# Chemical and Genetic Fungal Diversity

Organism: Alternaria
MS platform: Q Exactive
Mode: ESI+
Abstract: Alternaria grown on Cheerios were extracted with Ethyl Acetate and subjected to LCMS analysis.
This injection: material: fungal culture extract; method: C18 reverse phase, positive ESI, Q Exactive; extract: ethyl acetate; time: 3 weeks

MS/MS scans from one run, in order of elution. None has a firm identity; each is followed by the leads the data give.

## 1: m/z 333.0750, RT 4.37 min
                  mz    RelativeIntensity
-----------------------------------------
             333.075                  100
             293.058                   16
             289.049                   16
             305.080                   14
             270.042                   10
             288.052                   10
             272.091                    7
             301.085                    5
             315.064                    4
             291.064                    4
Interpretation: Ion formula C20H13O5+; adduct and structure open.

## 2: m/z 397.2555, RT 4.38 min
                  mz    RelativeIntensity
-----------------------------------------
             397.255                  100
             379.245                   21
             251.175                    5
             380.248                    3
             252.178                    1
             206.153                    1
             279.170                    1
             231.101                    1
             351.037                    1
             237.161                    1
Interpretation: Likely formula C20H38O6 ([M+Na]+, ion C20H38NaO6+). This scan alone may not settle the call. (p = 0.86).
Assigned peaks: 397.255 precursor; 379.245 C20H36NaO5+ (loss of H2O)

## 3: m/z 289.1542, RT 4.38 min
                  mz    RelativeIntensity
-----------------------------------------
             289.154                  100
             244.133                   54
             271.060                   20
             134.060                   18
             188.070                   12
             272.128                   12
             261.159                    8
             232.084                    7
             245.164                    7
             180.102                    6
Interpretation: Likely formula C16H20N2O3 ([M+H]+, ion C16H21N2O3+). (p = 0.86).
Assigned peaks: 289.154 precursor; 272.128 C16H18NO3+ (loss of NH3); 261.159 C15H21N2O2+ (loss of CO); 245.164 C15H21N2O+ (loss of CO2); 244.133 C15H18NO2+ (loss of CH3NO); 232.084 C12H12N2O3+•; 188.070 C11H10NO2+ (loss of C5H11NO); 180.102 C10H14NO2+ (loss of C6H7NO); 134.060 C8H8NO+ (loss of C8H13NO2)

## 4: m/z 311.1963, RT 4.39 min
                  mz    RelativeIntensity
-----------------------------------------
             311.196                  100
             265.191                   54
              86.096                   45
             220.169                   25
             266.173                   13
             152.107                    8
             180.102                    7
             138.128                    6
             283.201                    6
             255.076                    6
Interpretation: Tentative composition C16H27N2O4+. This scan alone may not settle the call. (p = 0.84).
Assigned peaks: 311.196 precursor; 283.201 C15H27N2O3+ (loss of CO); 265.191 C15H25N2O2+ (loss of CH2O2); 220.169 C14H22NO+ (loss of C2H5NO3); 180.102 C10H14NO2+ (loss of C6H13NO2); 152.107 C9H14NO+ (loss of C7H13NO3); 138.128 C9H16N+ (loss of C7H11NO4); 86.096 C5H12N+

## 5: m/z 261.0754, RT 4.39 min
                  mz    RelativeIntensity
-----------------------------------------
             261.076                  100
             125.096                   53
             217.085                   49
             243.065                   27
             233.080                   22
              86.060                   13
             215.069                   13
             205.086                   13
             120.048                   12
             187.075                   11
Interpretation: Ion formula C14H13O5+; adduct and structure open. (p = 0.99).
Assigned peaks: 261.076 precursor; 243.065 C14H11O4+ (loss of H2O); 233.080 C13H13O4+ (loss of CO); 217.085 C13H13O3+ (loss of CO2); 215.069 C13H11O3+ (loss of CH2O2); 205.086 C12H13O3+ (loss of C2O2); 187.075 C12H11O2+ (loss of C2H2O3)

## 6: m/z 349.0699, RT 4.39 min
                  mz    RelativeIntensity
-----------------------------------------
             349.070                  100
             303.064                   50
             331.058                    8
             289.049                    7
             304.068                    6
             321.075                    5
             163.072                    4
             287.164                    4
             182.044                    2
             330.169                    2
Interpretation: Likely formula C20H12O6 ([M+H]+, ion C20H13O6+). (p = 0.84).
Assigned peaks: 349.070 precursor; 321.075 C19H13O5+ (loss of CO); 303.064 C19H11O4+ (loss of CH2O2)
Chance of each structure for C20H12O6 [M+H]+: O=c1ccc2c3c4c(c(O)cc3c3ccc(O)c1c3-2)C(O)C1OC1C=4O (0.18); Daldinone B, O=C1C(O)c2c(O)cc3c(c2C2OC12)-c1ccc(O)c2c(O)ccc-3c12 (0.04); Altertoxin III, O=C1c2c(O)ccc3c2C(c2ccc(O)c4c2C3C2OC2C4=O)C2OC12 (0.04); O=C1c2c(O)ccc3c2C(C2OC12)C1c2c-3ccc(O)c2C(=O)C2OC21 (in silico) (0.04); other (0.70)

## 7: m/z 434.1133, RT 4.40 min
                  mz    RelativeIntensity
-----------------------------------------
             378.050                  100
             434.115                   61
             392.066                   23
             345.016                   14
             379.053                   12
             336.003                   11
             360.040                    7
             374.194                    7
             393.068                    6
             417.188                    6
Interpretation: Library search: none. No confident formula. Neutral losses: C3H6 to 392.066, C4H8 to 378.050.

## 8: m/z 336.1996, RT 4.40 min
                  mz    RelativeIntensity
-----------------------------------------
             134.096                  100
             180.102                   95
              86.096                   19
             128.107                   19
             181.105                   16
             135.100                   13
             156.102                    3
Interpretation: Likely formula C18H26N2O4 ([M+H]+, ion C18H27N2O4+). Class: Carboxylic acids and derivatives. The selected precursor is its M+1 isotope peak. (p = 0.93)

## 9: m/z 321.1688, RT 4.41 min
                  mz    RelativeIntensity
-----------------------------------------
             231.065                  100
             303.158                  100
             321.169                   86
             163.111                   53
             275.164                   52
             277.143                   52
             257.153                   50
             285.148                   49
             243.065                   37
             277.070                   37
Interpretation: Likely formula C18H24O5 ([M+H]+, ion C18H25O5+). (p = 0.92).
Assigned peaks: 321.169 precursor; 303.158 C18H23O4+ (loss of H2O); 285.148 C18H21O3+ (loss of 2 H2O); 277.143 C16H21O4+ (loss of C2H4O); 275.164 C17H23O3+ (loss of CH2O2); 257.153 C17H21O2+ (loss of CH2O2 + H2O); 163.111 C11H15O+ (loss of C7H10O4)

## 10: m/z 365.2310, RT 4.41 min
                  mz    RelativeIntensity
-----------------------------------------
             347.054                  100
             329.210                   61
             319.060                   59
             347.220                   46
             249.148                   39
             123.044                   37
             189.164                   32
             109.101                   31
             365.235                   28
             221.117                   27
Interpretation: Likely formula C21H32O5 ([M+H]+, ion C21H33O5+). (p = 0.93).
Assigned peaks: 365.235 precursor; 347.220 C21H31O4+ (loss of H2O); 329.210 C21H29O3+ (loss of 2 H2O); 249.148 C15H21O3+ (loss of C6H12O2); 221.117 C13H17O3+ (loss of C8H16O2); 189.164 C14H21+ (loss of C7H12O5); 123.044 C7H7O2+; 109.101 C8H13+

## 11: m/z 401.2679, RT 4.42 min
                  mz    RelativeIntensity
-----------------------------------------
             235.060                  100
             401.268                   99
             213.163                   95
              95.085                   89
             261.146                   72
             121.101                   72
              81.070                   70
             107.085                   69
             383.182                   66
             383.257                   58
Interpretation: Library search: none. No confident formula. Neutral losses: H2O to 383.257. Low-mass fragments fit 107.085 C8H11+, 95.085 C7H11+, 81.070 C6H9+.

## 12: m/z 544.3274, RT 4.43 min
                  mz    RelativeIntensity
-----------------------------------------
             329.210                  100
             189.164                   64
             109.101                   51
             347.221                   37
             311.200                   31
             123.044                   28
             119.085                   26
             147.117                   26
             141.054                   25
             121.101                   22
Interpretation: Tentative composition C31H46NO7+. Another ion of the same compound would help confirm this. (p = 0.68).
Assigned peaks: 347.221 C21H31O4+ (loss of C10H15NO3); 329.210 C21H29O3+; 311.200 C21H27O2+; 189.164 C14H21+; 147.117 C11H15+; 141.054 C7H9O3+; 123.044 C7H7O2+; 119.085 C9H11+; 109.101 C8H13+

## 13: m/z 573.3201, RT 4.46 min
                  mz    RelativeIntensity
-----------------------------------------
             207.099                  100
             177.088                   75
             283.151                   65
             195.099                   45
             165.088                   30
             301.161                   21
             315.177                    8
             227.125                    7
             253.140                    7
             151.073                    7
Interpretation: Tentative composition C36H45O6+. Another ion of the same compound would help confirm this. Some main peaks are unassigned, so the spectrum may be mixed.

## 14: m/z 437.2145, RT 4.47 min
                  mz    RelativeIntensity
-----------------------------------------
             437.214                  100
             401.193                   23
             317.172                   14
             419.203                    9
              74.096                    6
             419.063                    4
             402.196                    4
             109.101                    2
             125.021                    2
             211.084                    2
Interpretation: Tentative composition C21H34NaO8+. (p = 0.56).
Assigned peaks: 437.214 precursor; 419.203 C21H32NaO7+ (loss of H2O); 317.172 C17H26NaO4+ (loss of C4H8O4); 125.021 C4H6NaO3+; 109.101 C8H13+

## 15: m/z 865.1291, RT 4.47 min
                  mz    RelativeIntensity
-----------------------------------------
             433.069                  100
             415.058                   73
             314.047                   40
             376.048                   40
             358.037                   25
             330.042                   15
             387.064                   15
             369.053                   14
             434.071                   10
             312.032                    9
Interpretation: Tentative composition C38H33N4O16S2+. Class: Carboxylic acids and derivatives. (p = 0.83)

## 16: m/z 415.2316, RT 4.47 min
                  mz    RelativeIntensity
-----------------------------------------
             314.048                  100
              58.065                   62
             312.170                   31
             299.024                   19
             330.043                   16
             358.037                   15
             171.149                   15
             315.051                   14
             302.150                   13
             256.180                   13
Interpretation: Tentative composition C22H31N4O4+. This scan alone may not settle the call.

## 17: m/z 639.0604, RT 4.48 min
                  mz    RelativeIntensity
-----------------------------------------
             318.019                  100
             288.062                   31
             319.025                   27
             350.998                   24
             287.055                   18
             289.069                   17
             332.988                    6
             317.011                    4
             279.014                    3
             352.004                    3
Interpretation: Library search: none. Candidate ion formulas, none certain: C24H24NaO17S+, score 0.36.

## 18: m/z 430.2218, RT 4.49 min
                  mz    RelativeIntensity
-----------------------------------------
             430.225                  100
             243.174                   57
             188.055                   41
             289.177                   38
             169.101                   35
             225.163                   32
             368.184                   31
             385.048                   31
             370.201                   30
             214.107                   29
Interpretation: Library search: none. No confident formula. Neutral losses: C2H4O2 to 370.201. Low-mass fragments fit 169.101 C13H13+.

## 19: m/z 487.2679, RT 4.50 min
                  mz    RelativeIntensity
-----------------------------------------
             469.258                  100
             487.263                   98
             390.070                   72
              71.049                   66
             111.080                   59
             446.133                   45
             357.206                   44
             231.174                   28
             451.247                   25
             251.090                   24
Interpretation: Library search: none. No confident formula. Neutral losses: H2O to 469.258, 2 H2O to 451.247. Low-mass fragments fit 111.080 C7H11O+, 71.049 C4H7O+.

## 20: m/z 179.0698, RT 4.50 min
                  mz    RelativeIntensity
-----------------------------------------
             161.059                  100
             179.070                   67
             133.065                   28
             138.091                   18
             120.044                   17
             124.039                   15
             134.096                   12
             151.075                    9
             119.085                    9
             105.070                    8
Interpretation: Likely formula C10H10O3 ([M+H]+, ion C10H11O3+). This scan alone may not settle the call. (p = 0.83).
Assigned peaks: 179.070 precursor; 161.059 C10H9O2+ (loss of H2O); 151.075 C9H11O2+ (loss of CO); 133.065 C9H9O+ (loss of CH2O2); 105.070 C8H9+ (loss of C2H2O3)

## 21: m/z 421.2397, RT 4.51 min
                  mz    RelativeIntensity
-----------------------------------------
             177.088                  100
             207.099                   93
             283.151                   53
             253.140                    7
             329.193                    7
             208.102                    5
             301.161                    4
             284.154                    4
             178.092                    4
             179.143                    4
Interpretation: Likely COCOCN(COC)c1nc(N(COC)COC)nc(N(COC)COC)n1 (C16H32N6O7, [M+H]+). Class: Organonitrogen compounds. (p = 0.76).
Assigned peaks: 329.193 C13H25N6O4+ (loss of C3H8O3); 301.161 C11H21N6O4+ (loss of C5H12O3); 207.099 C8H11N6O+; 179.143 C12H19O+; 177.088 C7H9N6+
Chance of each structure for C16H32N6O7 [M+H]+: COCOCN(COC)c1nc(N(COC)COC)nc(N(COC)COC)n1 (0.76); other (0.24)

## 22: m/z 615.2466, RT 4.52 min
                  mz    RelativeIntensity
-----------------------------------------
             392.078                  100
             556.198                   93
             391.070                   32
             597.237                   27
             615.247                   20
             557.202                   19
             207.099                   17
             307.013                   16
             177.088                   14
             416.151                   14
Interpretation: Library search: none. No confident formula. Neutral losses: H2O to 597.237.

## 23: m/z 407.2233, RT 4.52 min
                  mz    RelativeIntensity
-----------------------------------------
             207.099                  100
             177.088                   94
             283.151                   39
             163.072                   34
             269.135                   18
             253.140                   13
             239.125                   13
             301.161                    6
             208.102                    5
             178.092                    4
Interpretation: Likely formula C15H30N6O7 ([M+H]+, ion C15H31N6O7+). (p = 0.75).
Assigned peaks: 301.161 C11H21N6O4+ (loss of C4H10O3); 207.099 C8H11N6O+; 177.088 C7H9N6+; 163.072 C6H7N6+
Chance of each structure for C15H30N6O7 [M+H]+: COCOCN(COC)c1nc(N(CO)COC)nc(N(COC)COC)n1 (0.49); other (0.51)

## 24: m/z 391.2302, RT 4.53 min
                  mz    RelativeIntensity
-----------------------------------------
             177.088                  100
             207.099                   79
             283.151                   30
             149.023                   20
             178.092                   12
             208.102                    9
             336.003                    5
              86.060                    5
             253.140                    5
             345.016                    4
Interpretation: Likely Hexa(methoxymethyl)melamine, COCN(COC)c1nc(N(COC)COC)nc(N(COC)COC)n1 (C15H30N6O6, [M+H]+). Class: Organonitrogen compounds. (p = 0.90).
Assigned peaks: 207.099 C8H11N6O+ (loss of C7H20O5); 177.088 C7H9N6+; 149.023 C8H5O3+; 86.060 C4H8NO+
Chance of each structure for C15H30N6O6 [M+H]+: Hexa(methoxymethyl)melamine, COCN(COC)c1nc(N(COC)COC)nc(N(COC)COC)n1 (0.90); other (0.10)

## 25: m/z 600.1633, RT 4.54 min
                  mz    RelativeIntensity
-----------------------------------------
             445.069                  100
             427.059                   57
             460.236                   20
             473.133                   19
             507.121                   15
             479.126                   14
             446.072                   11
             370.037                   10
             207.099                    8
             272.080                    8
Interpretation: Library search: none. Candidate ion formulas, none certain: C24H36NNaO11PS+, score 0.11.

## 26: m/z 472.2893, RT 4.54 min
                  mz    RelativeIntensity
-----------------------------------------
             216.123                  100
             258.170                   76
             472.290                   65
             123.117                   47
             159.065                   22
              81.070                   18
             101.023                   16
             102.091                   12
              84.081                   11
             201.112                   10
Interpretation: Tentative composition C24H42NO8+. This scan alone may not settle the call. (p = 0.77).
Assigned peaks: 472.290 precursor; 258.170 C13H24NO4+; 216.123 C10H18NO4+; 201.112 C10H17O4+; 159.065 C7H11O4+; 123.117 C9H15+; 102.091 C5H12NO+; 101.023 C4H5O3+; 84.081 C5H10N+; 81.070 C6H9+

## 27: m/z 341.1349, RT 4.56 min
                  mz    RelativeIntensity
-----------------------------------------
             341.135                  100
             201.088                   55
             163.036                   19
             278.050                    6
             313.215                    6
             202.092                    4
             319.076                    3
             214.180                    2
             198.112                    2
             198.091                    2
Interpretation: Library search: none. No confident formula.

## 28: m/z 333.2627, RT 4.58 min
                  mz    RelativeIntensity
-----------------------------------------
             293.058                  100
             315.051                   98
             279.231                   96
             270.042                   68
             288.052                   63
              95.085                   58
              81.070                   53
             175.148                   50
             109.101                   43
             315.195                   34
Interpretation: Ion formula C18H37O5+; adduct and structure open. This scan alone may not settle the call. (p = 0.95).
Assigned peaks: 279.231 C18H31O2+ (loss of 3 H2O); 175.148 C13H19+ (loss of C5H18O5); 109.101 C8H13+; 95.085 C7H11+; 81.070 C6H9+
Chance of each structure for C18H36O5 [M+H]+: Isophloionolic acid, O=C(O)CCCCCCCC(O)C(O)CCCCCCCCO (0.11); 9,10,13-trihydroxystearic acid, CCCCCC(O)CCC(O)C(O)CCCCCCCC(=O)O (0.03); other (0.86)

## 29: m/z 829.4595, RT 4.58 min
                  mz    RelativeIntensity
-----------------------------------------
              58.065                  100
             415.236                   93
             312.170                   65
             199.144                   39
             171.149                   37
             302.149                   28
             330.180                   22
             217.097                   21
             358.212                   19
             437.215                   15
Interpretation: Tentative composition C44H61N8O8+. (p = 0.81).
Assigned peaks: 358.212 C20H28N3O3+; 330.180 C18H24N3O3+; 312.170 C18H22N3O2+; 302.149 C16H20N3O3+; 217.097 C12H13N2O2+; 199.144 C10H19N2O2+; 171.149 C9H19N2O+; 58.065 C3H8N+

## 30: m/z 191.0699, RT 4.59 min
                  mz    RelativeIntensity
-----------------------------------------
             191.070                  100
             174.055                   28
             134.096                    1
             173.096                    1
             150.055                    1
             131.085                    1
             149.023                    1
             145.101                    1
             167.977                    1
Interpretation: Ion formula C11H11O3+; adduct and structure open. This scan alone may not settle the call.
